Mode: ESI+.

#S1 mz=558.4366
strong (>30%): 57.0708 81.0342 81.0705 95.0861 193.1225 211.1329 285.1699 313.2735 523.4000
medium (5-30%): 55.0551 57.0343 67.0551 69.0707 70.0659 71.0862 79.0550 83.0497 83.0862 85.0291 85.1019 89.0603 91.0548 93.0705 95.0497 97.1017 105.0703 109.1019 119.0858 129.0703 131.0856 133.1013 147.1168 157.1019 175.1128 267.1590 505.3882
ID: Tentative composition C31H60NO7+. Collision energy 27.5.
Peak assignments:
  55.0551 C4H7+
  57.0343 C3H5O+
  57.0708 C4H9+
  67.0551 C5H7+
  69.0707 C5H9+
  71.0862 C5H11+
  79.0550 C6H7+
  81.0342 C5H5O+
  81.0705 C6H9+
  83.0497 C5H7O+
  83.0862 C6H11+
  85.0291 C4H5O2+
  85.1019 C6H13+
  91.0548 C7H7+
  93.0705 C7H9+
  95.0497 C6H7O+
  95.0861 C7H11+
  97.1017 C7H13+
  105.0703 C8H9+
  109.1019 C8H13+
  119.0858 C9H11+
  129.0703 C10H9+
  131.0856 C10H11+
  133.1013 C10H13+
  147.1168 C11H15+
  157.1019 C12H13+
  175.1128 C12H15O+
  193.1225 C12H17O2+
  211.1329 C12H19O3+
  267.1590 C15H23O4+
  285.1699 C15H25O5+
  313.2735 C19H37O3+
  505.3882 C31H53O5+
  523.4000 C31H55O6+

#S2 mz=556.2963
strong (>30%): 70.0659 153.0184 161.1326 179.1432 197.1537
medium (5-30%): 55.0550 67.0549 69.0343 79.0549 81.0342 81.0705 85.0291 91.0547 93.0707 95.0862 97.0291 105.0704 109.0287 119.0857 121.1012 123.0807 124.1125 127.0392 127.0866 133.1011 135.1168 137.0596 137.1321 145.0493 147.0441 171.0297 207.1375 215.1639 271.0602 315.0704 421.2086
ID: Tentative composition C24H46NO13+. Collision energy 27.5.
Peak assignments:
  55.0550 C4H7+
  67.0549 C5H7+
  69.0343 C4H5O+
  79.0549 C6H7+
  81.0342 C5H5O+
  81.0705 C6H9+
  85.0291 C4H5O2+
  91.0547 C7H7+
  93.0707 C7H9+
  95.0862 C7H11+
  97.0291 C5H5O2+
  105.0704 C8H9+
  109.0287 C6H5O2+
  119.0857 C9H11+
  121.1012 C9H13+
  123.0807 C8H11O+
  127.0392 C6H7O3+
  133.1011 C10H13+
  135.1168 C10H15+
  137.0596 C8H9O2+
  137.1321 C10H17+
  145.0493 C6H9O4+
  147.0441 C9H7O2+
  153.0184 C7H5O4+
  161.1326 C12H17+
  171.0297 C7H7O5+
  179.1432 C12H19O+
  197.1537 C12H21O2+
  207.1375 C13H19O2+
  215.1639 C12H23O3+
  271.0602 C15H11O5+
  421.2086 C19H33O10+

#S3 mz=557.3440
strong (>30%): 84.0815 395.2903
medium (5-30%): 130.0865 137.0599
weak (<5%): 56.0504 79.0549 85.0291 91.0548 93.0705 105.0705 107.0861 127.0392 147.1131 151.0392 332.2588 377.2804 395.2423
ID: Fragments with one fitting formula: 137.0599 C8H9O2+, 130.0865 C6H12NO2+. No formula scored well. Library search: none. Collision energy 27.5.

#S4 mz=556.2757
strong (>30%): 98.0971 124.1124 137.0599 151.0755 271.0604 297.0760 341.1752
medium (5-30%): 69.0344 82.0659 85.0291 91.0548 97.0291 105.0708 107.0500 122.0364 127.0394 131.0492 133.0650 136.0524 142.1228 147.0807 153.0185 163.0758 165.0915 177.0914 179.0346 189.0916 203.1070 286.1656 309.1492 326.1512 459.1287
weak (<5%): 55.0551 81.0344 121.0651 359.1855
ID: Tentative composition C27H42NO11+. Collision energy 27.5.
Peak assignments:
  55.0551 C4H7+
  69.0344 C4H5O+
  81.0344 C5H5O+
  85.0291 C4H5O2+
  91.0548 C7H7+
  97.0291 C5H5O2+
  105.0708 C8H9+
  107.0500 C7H7O+
  121.0651 C8H9O+
  127.0394 C6H7O3+
  131.0492 C9H7O+
  133.0650 C9H9O+
  137.0599 C8H9O2+
  147.0807 C10H11O+
  151.0755 C9H11O2+
  153.0185 C7H5O4+
  163.0758 C10H11O2+
  165.0915 C10H13O2+
  177.0914 C11H13O2+
  179.0346 C9H7O4+
  189.0916 C12H13O2+
  203.1070 C13H15O2+
  271.0604 C15H11O5+
  286.1656 C14H24NO5+
  297.0760 C17H13O5+
  359.1855 C21H27O5+

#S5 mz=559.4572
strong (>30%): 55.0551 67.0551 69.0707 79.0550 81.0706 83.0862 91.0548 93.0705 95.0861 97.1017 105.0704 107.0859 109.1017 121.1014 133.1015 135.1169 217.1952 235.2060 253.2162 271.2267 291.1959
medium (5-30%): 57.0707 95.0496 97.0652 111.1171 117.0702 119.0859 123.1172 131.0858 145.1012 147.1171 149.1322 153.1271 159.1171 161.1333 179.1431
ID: Fragments with one fitting formula: 159.1171 C12H15+, 147.1171 C11H15+, 145.1012 C11H13+, 135.1169 C10H15+, 133.1015 C10H13+, 131.0858 C10H11+, 123.1172 C9H15+, 121.1014 C9H13+, 119.0859 C9H11+, 117.0702 C9H9+, 111.1171 C8H15+, 109.1017 C8H13+, 107.0859 C8H11+, 105.0704 C8H9+, 97.1017 C7H13+, 97.0652 C6H9O+, 95.0861 C7H11+, 95.0496 C6H7O+, 93.0705 C7H9+, 91.0548 C7H7+. No formula scored well. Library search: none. Collision energy 27.5.

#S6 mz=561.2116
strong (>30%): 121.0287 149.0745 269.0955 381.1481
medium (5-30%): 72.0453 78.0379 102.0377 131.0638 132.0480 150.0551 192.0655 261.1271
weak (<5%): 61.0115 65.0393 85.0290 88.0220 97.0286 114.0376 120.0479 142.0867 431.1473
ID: Losses from the precursor: C6H12O6 to 381.1481. Candidate ion formulas, none certain: C24H37N2O11S+ (score 0.12, explains 85%). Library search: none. Collision energy 27.5.

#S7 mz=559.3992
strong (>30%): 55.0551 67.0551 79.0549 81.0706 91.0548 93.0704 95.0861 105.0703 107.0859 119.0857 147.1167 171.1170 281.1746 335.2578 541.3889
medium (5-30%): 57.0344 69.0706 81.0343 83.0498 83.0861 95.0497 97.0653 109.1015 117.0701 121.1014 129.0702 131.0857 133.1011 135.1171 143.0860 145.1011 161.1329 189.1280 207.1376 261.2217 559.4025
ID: Tentative composition C34H55O6+. Collision energy 27.5.
Peak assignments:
  55.0551 C4H7+
  57.0344 C3H5O+
  67.0551 C5H7+
  69.0706 C5H9+
  79.0549 C6H7+
  81.0343 C5H5O+
  81.0706 C6H9+
  83.0498 C5H7O+
  83.0861 C6H11+
  91.0548 C7H7+
  93.0704 C7H9+
  95.0497 C6H7O+
  95.0861 C7H11+
  97.0653 C6H9O+
  105.0703 C8H9+
  107.0859 C8H11+
  109.1015 C8H13+
  117.0701 C9H9+
  119.0857 C9H11+
  121.1014 C9H13+
  129.0702 C10H9+
  131.0857 C10H11+
  133.1011 C10H13+
  135.1171 C10H15+
  143.0860 C11H11+
  145.1011 C11H13+
  147.1167 C11H15+
  161.1329 C12H17+
  171.1170 C13H15+
  189.1280 C13H17O+
  207.1376 C13H19O2+
  261.2217 C18H29O+
  281.1746 C16H25O4+
  335.2578 C21H35O3+
  541.3889 C34H53O5+
  559.4025 C34H55O6+ (precursor)

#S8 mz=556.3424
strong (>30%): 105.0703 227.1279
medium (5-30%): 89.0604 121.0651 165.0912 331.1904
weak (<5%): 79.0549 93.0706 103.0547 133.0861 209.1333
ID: Candidate ion formulas, none certain: C36H46NO4+ (score 0.75, explains 75%). The first would be C36H45NO4 as [M+H]+. If C36H46NO4+: assigned ions: 331.1904 C20H27O4+, 227.1279 C12H19O4+, 165.0912 C10H13O2+, 121.0651 C8H9O+, 105.0703 C8H9+, 103.0547 C8H7+, 79.0549 C6H7+. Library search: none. Collision energy 27.5.

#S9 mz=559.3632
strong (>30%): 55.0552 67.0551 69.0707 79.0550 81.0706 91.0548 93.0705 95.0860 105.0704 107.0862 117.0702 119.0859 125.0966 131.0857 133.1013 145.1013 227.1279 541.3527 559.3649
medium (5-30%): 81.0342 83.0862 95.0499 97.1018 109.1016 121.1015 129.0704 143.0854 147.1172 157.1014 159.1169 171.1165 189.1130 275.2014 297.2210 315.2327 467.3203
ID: Tentative composition C33H51O7+. Collision energy 27.5.
Peak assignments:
  55.0552 C4H7+
  67.0551 C5H7+
  69.0707 C5H9+
  79.0550 C6H7+
  81.0342 C5H5O+
  81.0706 C6H9+
  83.0862 C6H11+
  91.0548 C7H7+
  93.0705 C7H9+
  95.0499 C6H7O+
  95.0860 C7H11+
  97.1018 C7H13+
  105.0704 C8H9+
  107.0862 C8H11+
  109.1016 C8H13+
  117.0702 C9H9+
  119.0859 C9H11+
  121.1015 C9H13+
  125.0966 C8H13O+
  129.0704 C10H9+
  131.0857 C10H11+
  133.1013 C10H13+
  143.0854 C11H11+
  145.1013 C11H13+
  147.1172 C11H15+
  157.1014 C12H13+
  159.1169 C12H15+
  171.1165 C13H15+
  189.1130 C9H17O4+
  227.1279 C12H19O4+
  275.2014 C18H27O2+
  297.2210 C21H29O+
  315.2327 C21H31O2+
  541.3527 C33H49O6+
  559.3649 C33H51O7+ (precursor)

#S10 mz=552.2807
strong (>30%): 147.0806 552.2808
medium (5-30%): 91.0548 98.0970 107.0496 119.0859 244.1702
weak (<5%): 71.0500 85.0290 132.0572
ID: Candidate ion formulas, none certain: C28H42NO10+ (score 0.86, explains 90%). If C28H42NO10+: assigned ions: 244.1702 C16H22NO+, 147.0806 C10H11O+, 119.0859 C9H11+, 107.0496 C7H7O+, 91.0548 C7H7+. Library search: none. Collision energy 27.5.

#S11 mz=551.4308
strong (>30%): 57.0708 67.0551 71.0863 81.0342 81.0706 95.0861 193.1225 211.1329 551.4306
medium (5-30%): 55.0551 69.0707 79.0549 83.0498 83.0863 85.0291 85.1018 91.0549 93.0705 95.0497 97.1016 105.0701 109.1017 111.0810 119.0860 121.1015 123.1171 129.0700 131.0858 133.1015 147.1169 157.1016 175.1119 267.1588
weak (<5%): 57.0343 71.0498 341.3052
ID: Tentative composition C33H59O6+. Collision energy 27.5.
Peak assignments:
  55.0551 C4H7+
  57.0343 C3H5O+
  57.0708 C4H9+
  67.0551 C5H7+
  69.0707 C5H9+
  71.0498 C4H7O+
  71.0863 C5H11+
  79.0549 C6H7+
  81.0342 C5H5O+
  81.0706 C6H9+
  83.0498 C5H7O+
  83.0863 C6H11+
  85.0291 C4H5O2+
  85.1018 C6H13+
  91.0549 C7H7+
  93.0705 C7H9+
  95.0497 C6H7O+
  95.0861 C7H11+
  97.1016 C7H13+
  105.0701 C8H9+
  109.1017 C8H13+
  111.0810 C7H11O+
  119.0860 C9H11+
  121.1015 C9H13+
  123.1171 C9H15+
  129.0700 C10H9+
  131.0858 C10H11+
  133.1015 C10H13+
  147.1169 C11H15+
  157.1016 C12H13+
  175.1119 C12H15O+
  193.1225 C12H17O2+
  211.1329 C12H19O3+
  267.1588 C15H23O4+
  341.3052 C21H41O3+
  551.4306 C33H59O6+ (precursor)

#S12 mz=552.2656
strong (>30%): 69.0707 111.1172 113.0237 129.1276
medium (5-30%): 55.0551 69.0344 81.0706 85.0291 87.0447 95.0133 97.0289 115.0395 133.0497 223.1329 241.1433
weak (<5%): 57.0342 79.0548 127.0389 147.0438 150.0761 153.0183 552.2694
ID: Tentative composition C24H42NO13+. Collision energy 27.5.
Peak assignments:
  55.0551 C4H7+
  69.0344 C4H5O+
  69.0707 C5H9+
  81.0706 C6H9+
  85.0291 C4H5O2+
  87.0447 C4H7O2+
  95.0133 C5H3O2+
  97.0289 C5H5O2+
  111.1172 C8H15+
  113.0237 C5H5O3+
  115.0395 C5H7O3+
  129.1276 C8H17O+
  133.0497 C5H9O4+
  147.0438 C9H7O2+
  223.1329 C13H19O3+
  241.1433 C13H21O4+
  552.2694 C24H42NO13+ (precursor)

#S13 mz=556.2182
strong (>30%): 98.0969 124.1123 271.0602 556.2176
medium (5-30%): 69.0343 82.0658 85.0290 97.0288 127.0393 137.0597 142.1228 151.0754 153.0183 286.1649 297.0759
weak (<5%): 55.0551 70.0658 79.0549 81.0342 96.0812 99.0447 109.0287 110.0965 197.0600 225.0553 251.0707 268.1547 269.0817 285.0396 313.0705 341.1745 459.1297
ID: Candidate ion formulas, none certain: C29H34NO10+ (score 0.75, explains 79%). If C29H34NO10+: fragments: 341.1745 C21H25O4+, 297.0759 C17H13O5+, 286.1649 C14H24NO5+, 271.0602 C15H11O5+, 153.0183 C7H5O4+, 151.0754 C9H11O2+, 142.1228 C8H16NO+, 137.0597 C8H9O2+, 127.0393 C6H7O3+, 124.1123 C8H14N+, 98.0969 C6H12N+, 97.0288 C5H5O2+, 96.0812 C6H10N+, 85.0290 C4H5O2+, 82.0658 C5H8N+, 81.0342 C5H5O+, 69.0343 C4H5O+, 55.0551 C4H7+. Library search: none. Collision energy 27.5.

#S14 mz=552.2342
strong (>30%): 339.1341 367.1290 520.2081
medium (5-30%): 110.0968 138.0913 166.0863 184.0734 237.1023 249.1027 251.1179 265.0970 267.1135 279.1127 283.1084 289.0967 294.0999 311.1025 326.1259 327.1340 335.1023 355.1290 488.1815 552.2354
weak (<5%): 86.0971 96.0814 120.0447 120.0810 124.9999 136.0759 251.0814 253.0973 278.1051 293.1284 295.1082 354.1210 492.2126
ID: Ion C29H34N3O8+, likely [M+H]+ of C29H33N3O8; structure open. Collision energy 27.5.
Peak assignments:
  86.0971 C5H12N+
  110.0968 C7H12N+
  120.0810 C8H10N+
  138.0913 C8H12NO+
  166.0863 C9H12NO2+
  184.0734 C9H12O4+•
  237.1023 C15H13N2O+
  249.1027 C16H13N2O+
  251.1179 C16H15N2O+
  253.0973 C15H13N2O2+
  265.0970 C16H13N2O2+
  267.1135 C16H15N2O2+
  279.1127 C17H15N2O2+
  283.1084 C16H15N2O3+
  289.0967 C18H13N2O2+
  293.1284 C18H17N2O2+
  311.1025 C17H15N2O4+
  327.1340 C18H19N2O4+
  335.1023 C19H15N2O4+
  339.1341 C19H19N2O4+
  355.1290 C19H19N2O5+
  367.1290 C20H19N2O5+
  488.1815 C27H26N3O6+
  492.2126 C27H30N3O6+
  520.2081 C28H30N3O7+
  552.2354 C29H34N3O8+ (precursor)

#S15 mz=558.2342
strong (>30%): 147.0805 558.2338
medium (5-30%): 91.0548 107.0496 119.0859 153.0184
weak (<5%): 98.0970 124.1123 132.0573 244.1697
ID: Candidate ion formulas, none certain: C29H36NO10+ (score 0.88, explains 100%). If C29H36NO10+: fragment formulas: 153.0184 C7H5O4+, 147.0805 C10H11O+, 124.1123 C8H14N+, 119.0859 C9H11+, 107.0496 C7H7O+, 98.0970 C6H12N+, 91.0548 C7H7+. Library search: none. Collision energy 27.5.

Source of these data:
Species named by the depositors: Punica granatum
MS platform: Q Exactive
Study: Reference metabolome of Punica granatum, several tissues, redundant spectra removed
